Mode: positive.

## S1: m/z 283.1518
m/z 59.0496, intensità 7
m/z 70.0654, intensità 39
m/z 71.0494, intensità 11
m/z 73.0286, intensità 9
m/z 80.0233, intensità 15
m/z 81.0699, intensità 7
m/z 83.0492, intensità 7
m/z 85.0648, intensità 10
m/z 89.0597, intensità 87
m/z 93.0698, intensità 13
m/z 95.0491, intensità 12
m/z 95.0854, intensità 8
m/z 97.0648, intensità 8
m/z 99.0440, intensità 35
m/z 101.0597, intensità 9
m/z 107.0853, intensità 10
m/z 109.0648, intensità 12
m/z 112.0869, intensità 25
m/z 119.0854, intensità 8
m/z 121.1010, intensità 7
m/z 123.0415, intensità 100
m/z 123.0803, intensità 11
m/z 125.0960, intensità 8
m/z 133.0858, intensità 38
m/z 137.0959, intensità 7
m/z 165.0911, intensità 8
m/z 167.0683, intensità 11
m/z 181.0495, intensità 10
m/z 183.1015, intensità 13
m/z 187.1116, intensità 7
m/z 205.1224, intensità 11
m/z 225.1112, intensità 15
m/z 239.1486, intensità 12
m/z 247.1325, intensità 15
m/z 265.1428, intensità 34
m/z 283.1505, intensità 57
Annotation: By mass alone: 133.0858 C6H13O3+, 121.1010 C9H13+, 119.0854 C9H11+, 112.0869 C5H10N3+, 107.0853 C8H11+, 101.0597 C5H9O2+, 99.0440 C5H7O2+, 97.0648 C6H9O+, 95.0854 C7H11+, 93.0698 C7H9+, 89.0597 C4H9O2+, 85.0648 C5H9O+, 83.0492 C5H7O+, 81.0699 C6H9+, 73.0286 C3H5O2+, 71.0494 C4H7O+, 70.0654 C4H8N+, 59.0496 C3H7O+. Possible markers: 133.0858 (polyethylene glycol unit), 89.0597 (polyethylene glycol unit), 70.0654 (proline immonium). RT = 129 s

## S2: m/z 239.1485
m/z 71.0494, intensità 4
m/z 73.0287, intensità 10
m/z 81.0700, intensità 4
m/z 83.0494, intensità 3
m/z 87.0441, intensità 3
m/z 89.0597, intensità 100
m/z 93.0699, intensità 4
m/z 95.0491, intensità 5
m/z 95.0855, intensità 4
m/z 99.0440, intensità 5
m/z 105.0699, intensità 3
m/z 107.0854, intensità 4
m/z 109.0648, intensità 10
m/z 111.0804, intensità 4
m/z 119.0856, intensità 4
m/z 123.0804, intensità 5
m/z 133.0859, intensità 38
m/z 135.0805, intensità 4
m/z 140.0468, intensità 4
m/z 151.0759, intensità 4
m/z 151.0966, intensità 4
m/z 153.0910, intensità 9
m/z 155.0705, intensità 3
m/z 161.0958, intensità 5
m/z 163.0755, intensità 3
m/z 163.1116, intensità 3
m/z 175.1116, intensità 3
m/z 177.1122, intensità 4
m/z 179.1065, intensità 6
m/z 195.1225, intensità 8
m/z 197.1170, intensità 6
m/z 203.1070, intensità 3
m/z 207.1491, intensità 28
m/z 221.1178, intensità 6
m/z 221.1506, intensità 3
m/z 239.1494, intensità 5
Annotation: [M+H]+ of C10H22O6, probably pentaethylene glycol, OCCOCCOCCOCCOCCO. RT = 132 s.
Candidates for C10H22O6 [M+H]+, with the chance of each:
pentaethylene glycol, OCCOCCOCCOCCOCCO (0.84)
not listed (0.16)
Peak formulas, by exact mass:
73.0287: C3H5O2+
81.0700: C6H9+
89.0597: C4H9O2+ from *CCOCCO
95.0491: C6H7O+
95.0855: C7H11+
99.0440: C5H7O2+
107.0854: C8H11+
109.0648: C7H9O+
111.0804: C7H11O+
123.0804: C8H11O+
133.0859: C6H13O3+ from *CCOCCOCCO
135.0805: C9H11O+
153.0910: C9H13O2+ (loss of CH10O4)
195.1225: C8H19O5+ (loss of C2H4O)
239.1494: precursor

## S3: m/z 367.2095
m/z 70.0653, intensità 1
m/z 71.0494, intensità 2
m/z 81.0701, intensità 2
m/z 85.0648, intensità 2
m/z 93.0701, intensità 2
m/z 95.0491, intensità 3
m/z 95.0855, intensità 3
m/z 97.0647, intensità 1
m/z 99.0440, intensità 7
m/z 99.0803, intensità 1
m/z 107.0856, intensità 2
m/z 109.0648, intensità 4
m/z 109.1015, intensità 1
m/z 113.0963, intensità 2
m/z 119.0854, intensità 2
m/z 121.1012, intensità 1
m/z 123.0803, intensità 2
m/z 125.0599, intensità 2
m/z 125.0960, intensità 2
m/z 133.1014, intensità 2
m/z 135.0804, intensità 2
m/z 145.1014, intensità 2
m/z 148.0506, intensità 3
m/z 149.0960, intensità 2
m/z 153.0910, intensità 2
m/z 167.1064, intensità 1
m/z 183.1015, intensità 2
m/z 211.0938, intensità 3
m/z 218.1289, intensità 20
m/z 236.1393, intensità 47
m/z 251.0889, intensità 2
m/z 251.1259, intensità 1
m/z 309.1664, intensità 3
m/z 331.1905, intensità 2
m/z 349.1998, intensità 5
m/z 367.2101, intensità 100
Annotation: [M+Na]+ of C18H32O6; a weak lead is delta14-9-PhytoF, CCC(O)C=CC(O)C1CC(O)C(CCCCCCCC(=O)O)O1 or something close to it. RT = 136 s.
Candidates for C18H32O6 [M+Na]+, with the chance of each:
delta14-9-PhytoF, CCC(O)C=CC(O)C1CC(O)C(CCCCCCCC(=O)O)O1 (0.14)
delta10-13-PhytoF, CCC1OC(C(O)C=CC(O)CCCCCCCC(=O)O)CC1O (0.06)
delta14-10-PhytoF, CCC(O)C=CC1OC(C(O)CCCCCCCC(=O)O)CC1O (0.06)
FA 18:2+4O, CCC(O)C1CC(O)C(C=CC(O)CCCCCCCC(=O)O)O1 (0.06)
CCC(O)C1CC(O)C(CC=CCC(O)CCCCCC(=O)O)O1 (0.05)
not listed (0.63)
Peak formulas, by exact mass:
85.0648: C5H9O+
93.0701: C7H9+
95.0491: C6H7O+
95.0855: C7H11+
99.0440: C5H7O2+
107.0856: C8H11+
109.0648: C7H9O+
119.0854: C9H11+
123.0803: C8H11O+
125.0960: C8H13O+
133.1014: C10H13+
149.0960: C10H13O+
153.0910: C9H13O2+
211.0938: C9H16NaO4+
309.1664: C15H26NaO5+ (loss of C3H6O)
349.1998: C18H30NaO5+ (loss of H2O)
367.2101: precursor

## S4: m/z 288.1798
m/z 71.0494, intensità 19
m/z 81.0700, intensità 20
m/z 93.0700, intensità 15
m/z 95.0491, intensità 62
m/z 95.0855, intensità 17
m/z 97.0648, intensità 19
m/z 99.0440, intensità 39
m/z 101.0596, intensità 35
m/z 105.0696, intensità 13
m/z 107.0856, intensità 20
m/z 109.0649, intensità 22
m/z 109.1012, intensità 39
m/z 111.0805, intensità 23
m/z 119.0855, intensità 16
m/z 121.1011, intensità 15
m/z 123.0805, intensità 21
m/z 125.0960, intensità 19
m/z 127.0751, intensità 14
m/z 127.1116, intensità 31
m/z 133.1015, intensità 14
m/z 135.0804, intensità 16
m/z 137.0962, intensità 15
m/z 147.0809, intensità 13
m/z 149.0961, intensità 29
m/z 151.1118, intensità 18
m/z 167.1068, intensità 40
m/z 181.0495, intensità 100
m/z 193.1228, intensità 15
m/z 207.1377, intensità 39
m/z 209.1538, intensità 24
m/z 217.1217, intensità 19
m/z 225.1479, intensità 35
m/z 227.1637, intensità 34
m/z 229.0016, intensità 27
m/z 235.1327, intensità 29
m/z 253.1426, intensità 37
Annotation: Likely formula C14H22O5 ([M+NH4]+, ion C14H26NO5+). RT = 130 s.
Peak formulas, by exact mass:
71.0494: C4H7O+
81.0700: C6H9+
93.0700: C7H9+
95.0491: C6H7O+
95.0855: C7H11+
97.0648: C6H9O+
99.0440: C5H7O2+
101.0596: C5H9O2+
105.0696: C8H9+
107.0856: C8H11+
109.0649: C7H9O+
109.1012: C8H13+
111.0805: C7H11O+
119.0855: C9H11+
121.1011: C9H13+
123.0805: C8H11O+
125.0960: C8H13O+
127.0751: C7H11O2+
127.1116: C8H15O+
133.1015: C10H13+
135.0804: C9H11O+
137.0962: C9H13O+
147.0809: C10H11O+
149.0961: C10H13O+
151.1118: C10H15O+
167.1068: C10H15O2+
193.1228: C12H17O2+ (loss of C2H9NO3)
207.1377: C13H19O2+ (loss of CH7NO3)
209.1538: C13H21O2+ (loss of CH5NO3)
217.1217: C14H17O2+ (loss of H9NO3)
225.1479: C13H21O3+ (loss of CH5NO2)
227.1637: C13H23O3+ (loss of CH3NO2)
235.1327: C14H19O3+ (loss of 2 H2O + NH3)
253.1426: C14H21O4+ (loss of H2O + NH3)

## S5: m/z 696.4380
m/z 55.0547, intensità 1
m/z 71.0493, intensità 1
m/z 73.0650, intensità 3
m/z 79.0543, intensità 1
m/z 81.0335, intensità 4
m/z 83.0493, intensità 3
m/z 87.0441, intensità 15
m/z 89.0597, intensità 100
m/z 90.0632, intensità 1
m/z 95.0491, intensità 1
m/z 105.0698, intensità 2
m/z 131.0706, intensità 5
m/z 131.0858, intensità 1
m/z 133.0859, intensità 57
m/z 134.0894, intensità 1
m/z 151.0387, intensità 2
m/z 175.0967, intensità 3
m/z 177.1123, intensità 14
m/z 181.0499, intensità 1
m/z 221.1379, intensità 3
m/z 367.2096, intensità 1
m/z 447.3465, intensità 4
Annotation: [M+NH4]+ of C30H62O16, probably HO-PEG15-OH, OCCOCCOCCOCCOCCOCCOCCOCCOCCOCCOCCOCCOCCOCCOCCO. Class: Organooxygen compounds. RT = 135 s.
Candidates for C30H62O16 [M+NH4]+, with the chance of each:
HO-PEG15-OH, OCCOCCOCCOCCOCCOCCOCCOCCOCCOCCOCCOCCOCCOCCOCCO (0.88)
not listed (0.12)
Peak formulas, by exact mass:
87.0441: C4H7O2+
89.0597: C4H9O2+ from *CCOCCO
131.0706: C6H11O3+
133.0859: C6H13O3+ from *CCOCCOCCO
177.1123: C8H17O4+ from *CCOCCOCCOCCO

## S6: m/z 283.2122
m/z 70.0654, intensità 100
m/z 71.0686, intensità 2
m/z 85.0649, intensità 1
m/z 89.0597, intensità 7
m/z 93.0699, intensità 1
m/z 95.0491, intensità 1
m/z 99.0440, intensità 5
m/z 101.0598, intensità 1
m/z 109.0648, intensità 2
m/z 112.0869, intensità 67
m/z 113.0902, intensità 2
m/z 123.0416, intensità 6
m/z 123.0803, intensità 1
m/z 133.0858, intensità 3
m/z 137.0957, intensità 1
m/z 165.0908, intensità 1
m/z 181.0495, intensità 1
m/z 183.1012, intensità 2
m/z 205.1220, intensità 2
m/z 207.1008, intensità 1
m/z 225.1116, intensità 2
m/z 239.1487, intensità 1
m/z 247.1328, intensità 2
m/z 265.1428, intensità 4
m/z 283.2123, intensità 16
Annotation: By mass alone: 112.0869 C5H10N3+, 70.0654 C4H8N+. Possible markers: 70.0654 (proline immonium). Candidate ion formulas, none certain: C14H27N4O2+ (69% of fragment height). RT = 127 s

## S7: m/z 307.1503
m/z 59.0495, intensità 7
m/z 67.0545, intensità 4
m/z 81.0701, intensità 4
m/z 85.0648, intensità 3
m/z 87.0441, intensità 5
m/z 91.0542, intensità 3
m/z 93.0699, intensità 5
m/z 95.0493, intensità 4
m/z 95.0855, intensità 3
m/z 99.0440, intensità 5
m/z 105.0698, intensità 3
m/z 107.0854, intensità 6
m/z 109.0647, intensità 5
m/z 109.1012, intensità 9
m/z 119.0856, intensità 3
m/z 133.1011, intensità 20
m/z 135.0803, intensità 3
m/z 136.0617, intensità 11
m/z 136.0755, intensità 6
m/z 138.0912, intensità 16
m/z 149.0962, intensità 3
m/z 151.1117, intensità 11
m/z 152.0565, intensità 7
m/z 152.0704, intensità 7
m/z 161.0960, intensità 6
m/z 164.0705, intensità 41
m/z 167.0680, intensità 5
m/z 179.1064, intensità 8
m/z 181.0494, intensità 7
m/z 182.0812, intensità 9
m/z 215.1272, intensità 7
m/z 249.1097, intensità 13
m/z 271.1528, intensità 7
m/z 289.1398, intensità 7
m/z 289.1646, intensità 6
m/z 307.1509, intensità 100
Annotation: Likely formula C15H24O5 ([M+Na]+, ion C15H24NaO5+). A better scan would help confirm this. RT = 131 s.
Peak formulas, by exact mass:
59.0495: C3H7O+
67.0545: C5H7+
81.0701: C6H9+
85.0648: C5H9O+
87.0441: C4H7O2+
91.0542: C7H7+
93.0699: C7H9+
95.0493: C6H7O+
95.0855: C7H11+
99.0440: C5H7O2+
105.0698: C8H9+
107.0854: C8H11+
109.0647: C7H9O+
109.1012: C8H13+
119.0856: C9H11+
133.1011: C10H13+
135.0803: C9H11O+
149.0962: C10H13O+
151.1117: C10H15O+
161.0960: C11H13O+
167.0680: C7H12NaO3+
179.1064: C11H15O2+
181.0494: C9H9O4+
215.1272: C11H19O4+ (loss of C4H5NaO)
249.1097: C12H18NaO4+ (loss of C3H6O)
289.1398: C15H22NaO4+ (loss of H2O)
307.1509: precursor

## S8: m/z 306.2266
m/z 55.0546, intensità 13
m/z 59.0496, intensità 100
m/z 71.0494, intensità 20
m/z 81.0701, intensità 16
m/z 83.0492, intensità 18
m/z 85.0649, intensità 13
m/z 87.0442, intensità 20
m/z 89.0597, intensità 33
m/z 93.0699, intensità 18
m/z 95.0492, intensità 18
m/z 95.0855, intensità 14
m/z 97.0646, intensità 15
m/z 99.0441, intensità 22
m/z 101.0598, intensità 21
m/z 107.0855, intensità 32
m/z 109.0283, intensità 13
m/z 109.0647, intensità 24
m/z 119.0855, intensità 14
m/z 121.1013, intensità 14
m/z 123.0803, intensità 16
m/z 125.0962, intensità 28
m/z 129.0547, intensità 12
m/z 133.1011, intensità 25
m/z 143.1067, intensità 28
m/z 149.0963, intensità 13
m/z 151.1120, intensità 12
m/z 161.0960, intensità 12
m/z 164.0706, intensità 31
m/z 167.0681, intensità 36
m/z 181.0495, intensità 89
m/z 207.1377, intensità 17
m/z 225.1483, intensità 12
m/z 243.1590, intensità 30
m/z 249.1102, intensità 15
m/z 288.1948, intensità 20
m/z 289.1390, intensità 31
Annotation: Composition C15H32NO5+; not identified further. A better scan would help confirm this. RT = 128 s.
Peak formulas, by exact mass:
55.0546: C4H7+
59.0496: C3H7O+
71.0494: C4H7O+
81.0701: C6H9+
83.0492: C5H7O+
85.0649: C5H9O+
87.0442: C4H7O2+
89.0597: C4H9O2+
93.0699: C7H9+
95.0492: C6H7O+
95.0855: C7H11+
97.0646: C6H9O+
99.0441: C5H7O2+
101.0598: C5H9O2+
107.0855: C8H11+
109.0283: C6H5O2+
109.0647: C7H9O+
119.0855: C9H11+
121.1013: C9H13+
123.0803: C8H11O+
125.0962: C8H13O+
129.0547: C6H9O3+
133.1011: C10H13+
143.1067: C8H15O2+
149.0963: C10H13O+
151.1120: C10H15O+
161.0960: C11H13O+
207.1377: C13H19O2+ (loss of C2H13NO3)
225.1483: C13H21O3+ (loss of C2H11NO2)
243.1590: C13H23O4+ (loss of C2H9NO)

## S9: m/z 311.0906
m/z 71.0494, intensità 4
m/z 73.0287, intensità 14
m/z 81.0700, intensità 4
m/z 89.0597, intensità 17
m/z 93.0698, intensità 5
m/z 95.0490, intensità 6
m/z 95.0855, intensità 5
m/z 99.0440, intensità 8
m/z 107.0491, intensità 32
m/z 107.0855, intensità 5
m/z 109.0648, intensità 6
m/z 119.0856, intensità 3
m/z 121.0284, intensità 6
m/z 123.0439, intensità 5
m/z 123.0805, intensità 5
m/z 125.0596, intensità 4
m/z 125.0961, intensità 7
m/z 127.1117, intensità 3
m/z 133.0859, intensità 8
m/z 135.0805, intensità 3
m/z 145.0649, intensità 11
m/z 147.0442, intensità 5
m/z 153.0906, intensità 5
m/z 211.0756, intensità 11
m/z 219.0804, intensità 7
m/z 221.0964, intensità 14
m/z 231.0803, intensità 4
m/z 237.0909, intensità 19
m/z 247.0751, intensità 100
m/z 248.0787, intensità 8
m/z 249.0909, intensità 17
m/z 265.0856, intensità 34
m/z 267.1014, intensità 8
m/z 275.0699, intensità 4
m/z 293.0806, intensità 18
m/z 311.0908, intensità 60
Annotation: Likely formula C18H14O5 ([M+H]+, ion C18H15O5+). RT = 137 s.
Peak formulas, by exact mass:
71.0494: C4H7O+
73.0287: C3H5O2+
93.0698: C7H9+
95.0490: C6H7O+
99.0440: C5H7O2+
107.0491: C7H7O+
109.0648: C7H9O+
121.0284: C7H5O2+
123.0439: C7H7O2+
145.0649: C10H9O+
147.0442: C9H7O2+
211.0756: C14H11O2+
219.0804: C16H11O+ (loss of C2H4O4)
221.0964: C16H13O+ (loss of C2H2O4)
231.0803: C17H11O+ (loss of CH4O4)
237.0909: C16H13O2+ (loss of C2H2O3)
247.0751: C17H11O2+ (loss of CH2O2 + H2O)
249.0909: C17H13O2+ (loss of CH2O3)
265.0856: C17H13O3+ (loss of CH2O2)
267.1014: C17H15O3+ (loss of CO2)
275.0699: C18H11O3+ (loss of 2 H2O)
293.0806: C18H13O4+ (loss of H2O)
311.0908: precursor

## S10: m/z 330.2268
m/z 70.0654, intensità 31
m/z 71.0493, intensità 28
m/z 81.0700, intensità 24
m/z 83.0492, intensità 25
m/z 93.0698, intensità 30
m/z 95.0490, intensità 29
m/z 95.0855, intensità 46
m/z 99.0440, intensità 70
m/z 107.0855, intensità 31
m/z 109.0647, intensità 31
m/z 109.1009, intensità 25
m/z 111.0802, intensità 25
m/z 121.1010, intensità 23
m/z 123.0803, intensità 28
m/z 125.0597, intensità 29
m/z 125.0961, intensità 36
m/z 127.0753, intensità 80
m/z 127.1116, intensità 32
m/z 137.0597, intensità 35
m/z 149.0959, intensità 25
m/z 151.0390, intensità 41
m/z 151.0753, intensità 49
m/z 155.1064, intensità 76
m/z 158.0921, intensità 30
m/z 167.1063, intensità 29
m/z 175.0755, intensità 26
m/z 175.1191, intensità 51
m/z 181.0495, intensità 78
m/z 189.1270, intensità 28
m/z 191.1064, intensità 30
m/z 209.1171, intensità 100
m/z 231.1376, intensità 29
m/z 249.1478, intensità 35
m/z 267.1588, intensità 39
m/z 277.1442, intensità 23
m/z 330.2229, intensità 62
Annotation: By mass alone: 125.0961 C8H13O+, 125.0597 C7H9O2+, 121.1010 C9H13+, 109.1009 C8H13+, 107.0855 C8H11+, 99.0440 C5H7O2+, 95.0855 C7H11+, 93.0698 C7H9+, 83.0492 C5H7O+, 81.0700 C6H9+, 71.0493 C4H7O+, 70.0654 C4H8N+. Possible markers: 70.0654 (proline immonium). RT = 129 s

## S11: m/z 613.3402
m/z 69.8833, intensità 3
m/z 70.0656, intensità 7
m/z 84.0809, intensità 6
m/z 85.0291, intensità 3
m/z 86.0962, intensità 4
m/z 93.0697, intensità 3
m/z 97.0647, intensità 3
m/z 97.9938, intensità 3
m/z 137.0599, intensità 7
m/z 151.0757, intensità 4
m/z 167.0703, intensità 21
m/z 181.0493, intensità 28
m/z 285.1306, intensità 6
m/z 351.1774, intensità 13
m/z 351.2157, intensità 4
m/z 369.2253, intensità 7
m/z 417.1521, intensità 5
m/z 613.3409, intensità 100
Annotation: By mass alone: 93.0697 C7H9+, 86.0962 C5H12N+, 85.0291 C4H5O2+, 84.0809 C5H10N+, 70.0656 C4H8N+. Possible markers: 84.0809 (lysine or pipecolate immonium), 70.0656 (proline immonium). RT = 130 s

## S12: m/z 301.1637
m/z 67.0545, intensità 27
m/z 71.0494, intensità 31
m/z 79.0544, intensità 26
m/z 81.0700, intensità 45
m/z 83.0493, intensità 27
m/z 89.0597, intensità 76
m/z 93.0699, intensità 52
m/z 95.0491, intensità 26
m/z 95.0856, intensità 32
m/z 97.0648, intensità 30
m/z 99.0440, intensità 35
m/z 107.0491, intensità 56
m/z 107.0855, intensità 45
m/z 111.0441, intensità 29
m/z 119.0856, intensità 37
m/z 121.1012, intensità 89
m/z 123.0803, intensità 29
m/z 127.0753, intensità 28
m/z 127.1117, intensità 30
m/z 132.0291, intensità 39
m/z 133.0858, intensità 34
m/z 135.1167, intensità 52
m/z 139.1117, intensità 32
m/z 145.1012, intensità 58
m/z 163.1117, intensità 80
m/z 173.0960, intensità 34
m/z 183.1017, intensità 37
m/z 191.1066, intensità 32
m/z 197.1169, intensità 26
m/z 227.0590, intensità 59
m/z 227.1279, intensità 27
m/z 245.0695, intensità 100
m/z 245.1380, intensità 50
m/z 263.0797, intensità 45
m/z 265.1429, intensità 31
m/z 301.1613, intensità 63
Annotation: Precursor loses 2 H2O to 265.1429, C6H10O5 to 139.1117, C6H12O6 to 121.1012. By mass alone: 163.1117 C11H15O+, 145.1012 C11H13+, 139.1117 C9H15O+, 135.1167 C10H15+, 133.0858 C6H13O3+, 127.1117 C8H15O+, 127.0753 C7H11O2+, 121.1012 C9H13+, 119.0856 C9H11+, 111.0441 C6H7O2+, 107.0855 C8H11+, 107.0491 C7H7O+, 99.0440 C5H7O2+, 97.0648 C6H9O+, 95.0856 C7H11+, 95.0491 C6H7O+, 93.0699 C7H9+, 89.0597 C4H9O2+, 83.0493 C5H7O+, 81.0700 C6H9+, 79.0544 C6H7+, 71.0494 C4H7O+, 67.0545 C5H7+. Possible markers: 133.0858 (polyethylene glycol unit), 89.0597 (polyethylene glycol unit). RT = 134 s

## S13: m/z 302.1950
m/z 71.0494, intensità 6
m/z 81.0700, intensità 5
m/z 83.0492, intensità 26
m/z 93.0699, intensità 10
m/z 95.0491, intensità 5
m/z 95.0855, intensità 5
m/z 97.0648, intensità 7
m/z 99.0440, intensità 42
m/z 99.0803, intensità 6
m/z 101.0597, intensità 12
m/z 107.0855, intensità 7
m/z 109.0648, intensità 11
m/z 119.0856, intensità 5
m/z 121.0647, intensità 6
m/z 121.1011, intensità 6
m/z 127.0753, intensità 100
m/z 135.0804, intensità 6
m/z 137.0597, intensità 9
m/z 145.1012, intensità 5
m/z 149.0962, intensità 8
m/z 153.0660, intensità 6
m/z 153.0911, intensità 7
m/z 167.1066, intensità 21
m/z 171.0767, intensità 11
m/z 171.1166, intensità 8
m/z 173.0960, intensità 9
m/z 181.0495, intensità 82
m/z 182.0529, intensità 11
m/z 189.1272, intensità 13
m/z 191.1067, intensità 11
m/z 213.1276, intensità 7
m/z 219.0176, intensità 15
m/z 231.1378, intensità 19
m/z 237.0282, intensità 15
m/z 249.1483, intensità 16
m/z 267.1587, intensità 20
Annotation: Likely formula C15H24O5 ([M+NH4]+, ion C15H28NO5+). RT = 128 s.
Peak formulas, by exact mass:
71.0494: C4H7O+
81.0700: C6H9+
83.0492: C5H7O+
93.0699: C7H9+
95.0491: C6H7O+
95.0855: C7H11+
97.0648: C6H9O+
99.0440: C5H7O2+
99.0803: C6H11O+
101.0597: C5H9O2+
107.0855: C8H11+
109.0648: C7H9O+
119.0856: C9H11+
121.0647: C8H9O+
121.1011: C9H13+
127.0753: C7H11O2+
135.0804: C9H11O+
137.0597: C8H9O2+
145.1012: C11H13+
149.0962: C10H13O+
153.0911: C9H13O2+
167.1066: C10H15O2+
171.1166: C13H15+
173.0960: C12H13O+
189.1272: C13H17O+
191.1067: C12H15O2+
213.1276: C15H17O+ (loss of H11NO4)
231.1378: C15H19O2+ (loss of H9NO3)
249.1483: C15H21O3+ (loss of 2 H2O + NH3)
267.1587: C15H23O4+ (loss of H2O + NH3)

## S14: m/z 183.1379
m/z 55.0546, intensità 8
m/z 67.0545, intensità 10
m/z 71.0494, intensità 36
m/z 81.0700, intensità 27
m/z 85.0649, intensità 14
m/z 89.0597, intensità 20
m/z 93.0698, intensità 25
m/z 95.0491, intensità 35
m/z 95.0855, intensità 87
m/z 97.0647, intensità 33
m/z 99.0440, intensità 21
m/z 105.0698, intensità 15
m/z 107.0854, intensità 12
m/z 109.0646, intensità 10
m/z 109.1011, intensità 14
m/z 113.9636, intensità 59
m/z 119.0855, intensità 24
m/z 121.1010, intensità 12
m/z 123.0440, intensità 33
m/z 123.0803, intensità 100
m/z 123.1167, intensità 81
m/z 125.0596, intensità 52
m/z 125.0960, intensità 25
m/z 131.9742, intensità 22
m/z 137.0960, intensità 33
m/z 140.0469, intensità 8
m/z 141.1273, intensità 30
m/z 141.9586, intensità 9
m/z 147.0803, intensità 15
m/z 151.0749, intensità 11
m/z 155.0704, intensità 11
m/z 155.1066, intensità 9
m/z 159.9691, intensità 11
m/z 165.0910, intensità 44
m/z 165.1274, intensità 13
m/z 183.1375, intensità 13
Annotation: Likely formula C11H18O2 ([M+H]+, ion C11H19O2+). RT = 136 s.
Peak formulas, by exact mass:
55.0546: C4H7+
67.0545: C5H7+
71.0494: C4H7O+
81.0700: C6H9+
85.0649: C5H9O+ (loss of C6H10O)
93.0698: C7H9+ (loss of C4H10O2)
95.0491: C6H7O+ (loss of C5H12O)
95.0855: C7H11+ (loss of C4H8O2)
97.0647: C6H9O+ (loss of C5H10O)
99.0440: C5H7O2+ (loss of C6H12)
105.0698: C8H9+ (loss of C3H10O2)
107.0854: C8H11+ (loss of C3H8O2)
109.0646: C7H9O+ (loss of C4H10O)
109.1011: C8H13+ (loss of C3H6O2)
119.0855: C9H11+ (loss of C2H8O2)
121.1010: C9H13+ (loss of C2H6O2)
123.0803: C8H11O+ (loss of C3H8O)
123.1167: C9H15+ (loss of C2H4O2)
125.0596: C7H9O2+ (loss of C4H10)
125.0960: C8H13O+ (loss of C3H6O)
137.0960: C9H13O+ (loss of C2H6O)
141.1273: C9H17O+ (loss of C2H2O)
155.1066: C9H15O2+ (loss of C2H4)
165.1274: C11H17O+ (loss of H2O)
183.1375: precursor

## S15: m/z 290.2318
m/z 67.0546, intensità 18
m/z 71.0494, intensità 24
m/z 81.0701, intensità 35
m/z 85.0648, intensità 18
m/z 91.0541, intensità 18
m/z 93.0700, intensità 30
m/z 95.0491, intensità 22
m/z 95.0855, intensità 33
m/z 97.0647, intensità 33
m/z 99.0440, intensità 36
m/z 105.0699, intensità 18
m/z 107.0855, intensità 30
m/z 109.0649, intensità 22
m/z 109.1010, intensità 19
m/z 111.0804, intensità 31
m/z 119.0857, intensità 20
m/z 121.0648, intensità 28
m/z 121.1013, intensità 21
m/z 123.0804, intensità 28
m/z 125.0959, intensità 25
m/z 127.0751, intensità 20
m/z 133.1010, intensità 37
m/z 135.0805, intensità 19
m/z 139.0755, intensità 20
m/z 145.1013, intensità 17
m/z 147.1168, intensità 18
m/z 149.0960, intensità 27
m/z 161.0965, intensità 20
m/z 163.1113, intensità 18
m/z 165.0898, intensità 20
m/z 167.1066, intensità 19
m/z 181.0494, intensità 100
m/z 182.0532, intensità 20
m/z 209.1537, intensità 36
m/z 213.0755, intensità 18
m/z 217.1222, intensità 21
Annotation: Likely formula C15H28O4 ([M+NH4]+, ion C15H32NO4+). A better scan would help confirm this. RT = 127 s.
Peak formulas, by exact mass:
67.0546: C5H7+
71.0494: C4H7O+
81.0701: C6H9+
85.0648: C5H9O+
91.0541: C7H7+
93.0700: C7H9+
95.0491: C6H7O+
95.0855: C7H11+
97.0647: C6H9O+
99.0440: C5H7O2+
105.0699: C8H9+
107.0855: C8H11+
109.0649: C7H9O+
109.1010: C8H13+
111.0804: C7H11O+
119.0857: C9H11+
121.0648: C8H9O+
121.1013: C9H13+
123.0804: C8H11O+
125.0959: C8H13O+
127.0751: C7H11O2+
133.1010: C10H13+
135.0805: C9H11O+
139.0755: C8H11O2+
145.1013: C11H13+
147.1168: C11H15+
149.0960: C10H13O+
209.1537: C13H21O2+ (loss of C2H11NO2)

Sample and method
Source given for the study: environmental samples
Acquired on: Q Exactive
Study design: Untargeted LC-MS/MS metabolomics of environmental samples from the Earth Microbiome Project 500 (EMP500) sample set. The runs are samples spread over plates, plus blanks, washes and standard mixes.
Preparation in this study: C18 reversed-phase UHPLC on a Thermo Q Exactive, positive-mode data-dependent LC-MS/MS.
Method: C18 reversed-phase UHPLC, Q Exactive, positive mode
Data set: EMP 500 Metabolomics
Tags: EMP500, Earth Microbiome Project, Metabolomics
